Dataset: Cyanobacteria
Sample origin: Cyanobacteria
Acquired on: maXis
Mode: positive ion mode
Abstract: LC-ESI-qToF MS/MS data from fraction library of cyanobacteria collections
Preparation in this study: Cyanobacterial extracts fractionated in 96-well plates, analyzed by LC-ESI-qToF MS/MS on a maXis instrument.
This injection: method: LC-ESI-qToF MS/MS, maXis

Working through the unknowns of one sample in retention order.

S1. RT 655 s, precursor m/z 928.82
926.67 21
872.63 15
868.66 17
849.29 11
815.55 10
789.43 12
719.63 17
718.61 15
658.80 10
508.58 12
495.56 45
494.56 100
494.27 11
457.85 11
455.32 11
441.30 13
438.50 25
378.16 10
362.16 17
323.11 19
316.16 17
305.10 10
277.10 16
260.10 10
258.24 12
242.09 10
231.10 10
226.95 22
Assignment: Tentative composition C59H108NO6+. What was isolated is the M+2 isotope of that ion.

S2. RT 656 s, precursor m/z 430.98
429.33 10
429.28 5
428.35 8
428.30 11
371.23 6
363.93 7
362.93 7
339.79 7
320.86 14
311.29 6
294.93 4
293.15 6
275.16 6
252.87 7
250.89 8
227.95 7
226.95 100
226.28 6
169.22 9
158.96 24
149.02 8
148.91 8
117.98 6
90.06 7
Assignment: Likely inorganic or metal-containing ion. This scan alone may not settle the call.

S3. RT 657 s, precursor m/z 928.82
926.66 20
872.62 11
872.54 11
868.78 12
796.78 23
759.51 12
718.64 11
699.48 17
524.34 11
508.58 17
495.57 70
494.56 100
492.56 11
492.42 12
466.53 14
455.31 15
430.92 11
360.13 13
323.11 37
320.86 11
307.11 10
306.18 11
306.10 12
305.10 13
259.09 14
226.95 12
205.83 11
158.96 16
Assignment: Tentative composition C59H108NO6+. What was isolated is the M+2 isotope of that ion.

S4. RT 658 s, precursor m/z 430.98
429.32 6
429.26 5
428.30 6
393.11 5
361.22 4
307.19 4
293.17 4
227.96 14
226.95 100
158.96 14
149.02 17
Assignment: Likely inorganic or metal-containing ion. This scan alone may not settle the call.

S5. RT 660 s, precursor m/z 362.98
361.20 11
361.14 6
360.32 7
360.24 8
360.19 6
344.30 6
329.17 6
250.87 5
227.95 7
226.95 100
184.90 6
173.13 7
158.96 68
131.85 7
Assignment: Likely inorganic or metal-containing ion. This scan alone may not settle the call.

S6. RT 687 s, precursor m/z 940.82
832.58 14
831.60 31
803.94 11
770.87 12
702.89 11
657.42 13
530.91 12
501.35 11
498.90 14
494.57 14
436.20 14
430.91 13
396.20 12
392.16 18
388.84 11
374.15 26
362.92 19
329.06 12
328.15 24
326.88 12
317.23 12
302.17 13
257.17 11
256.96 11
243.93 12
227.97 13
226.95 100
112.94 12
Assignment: Tentative composition C60H110NO6+. This scan alone may not settle the call.

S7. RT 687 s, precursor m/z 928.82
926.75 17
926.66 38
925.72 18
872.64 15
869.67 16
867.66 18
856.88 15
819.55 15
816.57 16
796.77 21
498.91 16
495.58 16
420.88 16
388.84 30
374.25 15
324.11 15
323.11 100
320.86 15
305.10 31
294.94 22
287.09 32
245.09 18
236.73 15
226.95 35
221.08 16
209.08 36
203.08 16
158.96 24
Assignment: Tentative composition C59H108NO6+. What was isolated is the M+2 isotope of that ion.

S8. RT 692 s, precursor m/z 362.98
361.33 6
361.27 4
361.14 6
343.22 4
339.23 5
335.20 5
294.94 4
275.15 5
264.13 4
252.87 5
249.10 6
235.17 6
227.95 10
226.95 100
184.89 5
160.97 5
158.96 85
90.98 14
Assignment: Likely inorganic or metal-containing ion.

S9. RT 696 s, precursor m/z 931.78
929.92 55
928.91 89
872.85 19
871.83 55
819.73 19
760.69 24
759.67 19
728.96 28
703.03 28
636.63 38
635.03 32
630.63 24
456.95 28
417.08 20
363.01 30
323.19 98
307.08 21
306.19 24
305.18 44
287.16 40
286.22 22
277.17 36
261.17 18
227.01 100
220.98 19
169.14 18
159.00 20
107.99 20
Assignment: Tentative composition C59H104NaO6+. This ion alone may not settle the call.

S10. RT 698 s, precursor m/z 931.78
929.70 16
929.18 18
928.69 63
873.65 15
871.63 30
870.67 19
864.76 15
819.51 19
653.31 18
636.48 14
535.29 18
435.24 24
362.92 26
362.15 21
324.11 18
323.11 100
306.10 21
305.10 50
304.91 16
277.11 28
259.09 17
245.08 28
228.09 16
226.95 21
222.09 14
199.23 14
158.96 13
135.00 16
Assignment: Tentative composition C59H104NaO6+. This ion alone may not settle the call.

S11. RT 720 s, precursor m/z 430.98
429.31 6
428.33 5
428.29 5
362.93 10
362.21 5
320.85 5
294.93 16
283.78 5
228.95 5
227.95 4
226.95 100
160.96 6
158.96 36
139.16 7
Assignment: Likely inorganic or metal-containing ion.

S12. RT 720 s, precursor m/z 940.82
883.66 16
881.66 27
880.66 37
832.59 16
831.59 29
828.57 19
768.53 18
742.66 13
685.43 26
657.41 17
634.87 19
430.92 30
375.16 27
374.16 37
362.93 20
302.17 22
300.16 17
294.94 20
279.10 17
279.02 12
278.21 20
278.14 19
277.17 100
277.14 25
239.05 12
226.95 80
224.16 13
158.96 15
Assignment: Tentative composition C60H108NO6+. What was isolated is the M+2 isotope of that ion.
